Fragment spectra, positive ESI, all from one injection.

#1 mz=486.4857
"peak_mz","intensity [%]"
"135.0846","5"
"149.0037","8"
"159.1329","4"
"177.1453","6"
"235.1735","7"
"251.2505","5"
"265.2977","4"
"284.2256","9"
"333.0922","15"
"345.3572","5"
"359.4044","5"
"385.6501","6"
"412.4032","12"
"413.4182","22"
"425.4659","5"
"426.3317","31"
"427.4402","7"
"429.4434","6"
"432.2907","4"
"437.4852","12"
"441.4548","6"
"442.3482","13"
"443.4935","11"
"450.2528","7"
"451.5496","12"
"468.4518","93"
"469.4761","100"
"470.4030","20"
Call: Best ion formula, uncertain: C30H64NO3+. A better scan would help confirm this. Eluted at 3682 s.

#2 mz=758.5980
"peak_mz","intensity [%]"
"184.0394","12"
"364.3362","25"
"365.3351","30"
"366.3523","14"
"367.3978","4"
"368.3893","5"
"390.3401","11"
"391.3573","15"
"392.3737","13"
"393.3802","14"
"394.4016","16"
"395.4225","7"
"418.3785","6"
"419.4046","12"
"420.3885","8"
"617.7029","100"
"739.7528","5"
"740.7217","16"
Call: Best ion formula, uncertain: C43H85NO7P+. A better scan would help confirm this. Much of the strong signal is not assigned to this ion. Eluted at 3660 s.

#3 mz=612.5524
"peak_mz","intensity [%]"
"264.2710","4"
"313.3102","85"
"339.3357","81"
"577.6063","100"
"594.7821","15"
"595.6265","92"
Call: Best ion formula, uncertain: C37H74NO5+. A better scan would help confirm this. Much of the strong signal is not assigned to this ion. Eluted at 3674 s.

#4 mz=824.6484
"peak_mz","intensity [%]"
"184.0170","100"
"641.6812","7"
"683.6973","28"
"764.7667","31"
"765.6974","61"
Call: Best ion formula, uncertain: C48H91NO7P+. A better scan would help confirm this. Eluted at 3665 s.

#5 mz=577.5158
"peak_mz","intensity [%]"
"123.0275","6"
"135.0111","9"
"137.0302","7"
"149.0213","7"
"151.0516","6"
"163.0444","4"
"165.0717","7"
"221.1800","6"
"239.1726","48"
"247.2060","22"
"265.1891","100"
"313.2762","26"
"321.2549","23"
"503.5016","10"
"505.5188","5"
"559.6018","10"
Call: Best ion formula, uncertain: C37H69O4+. A better scan would help confirm this. Eluted at 3676 s.

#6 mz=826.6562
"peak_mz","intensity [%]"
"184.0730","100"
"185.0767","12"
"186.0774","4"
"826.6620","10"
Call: Tentatively the lipid PC O-40:4 (C48H90NO7P, [M+H]+). The selected precursor is its M+2 isotope peak. Estimated probability 0.69. Eluted at 3692 s.

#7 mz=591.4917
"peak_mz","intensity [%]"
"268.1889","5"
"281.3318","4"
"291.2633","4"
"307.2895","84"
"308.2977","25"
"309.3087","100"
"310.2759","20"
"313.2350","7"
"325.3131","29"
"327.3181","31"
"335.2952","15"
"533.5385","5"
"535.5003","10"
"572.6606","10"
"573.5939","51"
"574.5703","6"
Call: Best ion formula, uncertain: C35H68NaO5+. A better scan would help confirm this. Eluted at 3672 s.

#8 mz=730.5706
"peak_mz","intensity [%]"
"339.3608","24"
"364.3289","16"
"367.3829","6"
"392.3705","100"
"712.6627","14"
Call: Best ion formula, uncertain: C41H81NO7P+. A better scan would help confirm this. Much of the strong signal is not assigned to this ion. Eluted at 3674 s.

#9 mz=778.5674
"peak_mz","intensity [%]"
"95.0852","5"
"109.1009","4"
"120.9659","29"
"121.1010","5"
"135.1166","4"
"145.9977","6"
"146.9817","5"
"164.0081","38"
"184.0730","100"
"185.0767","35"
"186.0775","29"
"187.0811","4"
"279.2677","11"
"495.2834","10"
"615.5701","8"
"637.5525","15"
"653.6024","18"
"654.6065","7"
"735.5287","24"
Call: Best ion formula, uncertain: C43H82NNaO7P+. Class: Glycerophospholipids. Estimated probability 0.70. Eluted at 3670 s.
Peaks:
735.5287 C41H77NaO7P+
495.2834 C25H45NaO6P+
279.2677 C19H35O+
164.0081 C2H8NNaO4P+
146.9817 C2H5NaO4P+
145.9977 C2H6NNaO3P+
135.1166 C10H15+
121.1010 C9H13+
109.1009 C8H13+
95.0852 C7H11+

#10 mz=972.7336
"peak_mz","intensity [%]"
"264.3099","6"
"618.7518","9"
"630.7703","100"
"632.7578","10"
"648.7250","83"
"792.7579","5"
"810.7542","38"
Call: Composition C54H102NO13+; not identified further. A better scan would help confirm this. Eluted at 3697 s.

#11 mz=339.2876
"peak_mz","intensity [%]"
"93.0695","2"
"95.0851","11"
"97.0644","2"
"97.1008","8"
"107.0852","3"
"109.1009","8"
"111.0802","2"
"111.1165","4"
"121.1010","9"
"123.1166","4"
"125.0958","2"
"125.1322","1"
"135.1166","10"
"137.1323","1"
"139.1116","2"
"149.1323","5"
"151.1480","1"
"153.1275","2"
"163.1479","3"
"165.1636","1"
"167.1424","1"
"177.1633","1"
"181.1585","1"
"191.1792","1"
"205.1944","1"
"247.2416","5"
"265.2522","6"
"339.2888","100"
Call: Ion C21H39O3+, likely [M+H-H2O]+ of C21H40O4; structure open. Estimated probability 0.84. Eluted at 3685 s.
Peaks:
339.2888 C21H39O3+ precursor
265.2522 C18H33O+
247.2416 C18H31+
205.1944 C15H25+
191.1792 C14H23+
181.1585 C12H21O+
177.1633 C13H21+
167.1424 C11H19O+
165.1636 C12H21+
163.1479 C12H19+
153.1275 C10H17O+
151.1480 C11H19+
149.1323 C11H17+
139.1116 C9H15O+
137.1323 C10H17+
135.1166 C10H15+
125.1322 C9H17+
125.0958 C8H13O+
123.1166 C9H15+
121.1010 C9H13+
111.1165 C8H15+
111.0802 C7H11O+
109.1009 C8H13+
107.0852 C8H11+
97.1008 C7H13+
97.0644 C6H9O+
95.0851 C7H11+
93.0695 C7H9+

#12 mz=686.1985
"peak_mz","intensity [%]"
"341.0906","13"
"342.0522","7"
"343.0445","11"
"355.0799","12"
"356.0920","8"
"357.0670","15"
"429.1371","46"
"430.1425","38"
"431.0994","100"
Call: Reads as siloxane background ion. A better scan would help confirm this. Estimated probability 0.93. Eluted at 3677 s.

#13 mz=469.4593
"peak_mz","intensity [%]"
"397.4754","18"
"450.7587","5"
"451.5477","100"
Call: Best ion formula, uncertain: C30H61O3+. A better scan would help confirm this. Much of the strong signal is not assigned to this ion. Eluted at 3679 s.

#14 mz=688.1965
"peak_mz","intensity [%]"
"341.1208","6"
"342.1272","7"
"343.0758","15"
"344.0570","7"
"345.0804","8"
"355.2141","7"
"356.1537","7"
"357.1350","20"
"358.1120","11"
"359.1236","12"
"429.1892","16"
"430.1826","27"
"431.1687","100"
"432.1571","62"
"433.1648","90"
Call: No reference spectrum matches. Tentative formulas, best first: C29H39NO16P+ (score 0.23, explains 93%). Eluted at 3681 s.

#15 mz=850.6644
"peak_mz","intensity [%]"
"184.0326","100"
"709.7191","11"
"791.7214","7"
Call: Best ion formula, uncertain: C50H93NO7P+. Eluted at 3685 s.

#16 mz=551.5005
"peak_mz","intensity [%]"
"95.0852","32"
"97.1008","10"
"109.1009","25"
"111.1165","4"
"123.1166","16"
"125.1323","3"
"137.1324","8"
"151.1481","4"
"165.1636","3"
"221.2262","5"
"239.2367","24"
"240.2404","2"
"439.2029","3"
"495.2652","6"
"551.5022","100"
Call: Composition C35H67O4+; not identified further. Class: Glycerolipids. Estimated probability 1.00. Eluted at 3662 s.
Peaks:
551.5022 C35H67O4+ precursor
239.2367 C16H31O+
221.2262 C16H29+
165.1636 C12H21+
151.1481 C11H19+
137.1324 C10H17+
125.1323 C9H17+
123.1166 C9H15+
111.1165 C8H15+
109.1009 C8H13+
97.1008 C7H13+
95.0852 C7H11+

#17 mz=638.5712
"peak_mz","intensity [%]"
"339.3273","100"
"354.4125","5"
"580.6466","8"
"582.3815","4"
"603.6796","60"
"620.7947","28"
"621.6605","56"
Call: Reads as inorganic or metal-containing ion. Estimated probability 0.80. Eluted at 3697 s.

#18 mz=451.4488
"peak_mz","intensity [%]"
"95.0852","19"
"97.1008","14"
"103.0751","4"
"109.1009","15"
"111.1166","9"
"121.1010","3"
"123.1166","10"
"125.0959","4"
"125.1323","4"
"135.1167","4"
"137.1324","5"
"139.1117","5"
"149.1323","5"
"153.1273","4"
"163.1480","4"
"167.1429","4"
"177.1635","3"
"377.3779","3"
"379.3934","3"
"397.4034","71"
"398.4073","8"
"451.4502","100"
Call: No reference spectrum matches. Tentative formulas, best first: C30H59O2+ (score 0.85, explains 95%). If C30H59O2+: assigned ions: 397.4034 C26H53O2+, 379.3934 C26H51O+, 377.3779 C26H49O+, 177.1635 C13H21+, 167.1429 C11H19O+, 163.1480 C12H19+, 153.1273 C10H17O+, 149.1323 C11H17+, 139.1117 C9H15O+, 137.1324 C10H17+, 135.1167 C10H15+, 125.1323 C9H17+, 125.0959 C8H13O+, 123.1166 C9H15+, 121.1010 C9H13+, 111.1166 C8H15+, 109.1009 C8H13+, 103.0751 C5H11O2+, 97.1008 C7H13+, 95.0852 C7H11+. Eluted at 3677 s.

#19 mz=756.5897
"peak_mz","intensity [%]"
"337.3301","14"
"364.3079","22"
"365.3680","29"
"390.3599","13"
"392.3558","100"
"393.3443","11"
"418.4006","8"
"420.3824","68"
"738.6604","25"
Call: Best ion formula, uncertain: C43H83NO7P+. Class: Glycerophospholipids. A better scan would help confirm this. Estimated probability 0.86. Eluted at 3695 s.
Peaks:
420.3824 C27H50NO2+

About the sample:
Sample origin: Homo sapiens
MS platform: LTQ Orbitrap Velos
Time: 12 hours
Material: Calu-3 2B4 cells
Treatment: icMERS-CoV infection
Method: lipidomics, positive mode
Project: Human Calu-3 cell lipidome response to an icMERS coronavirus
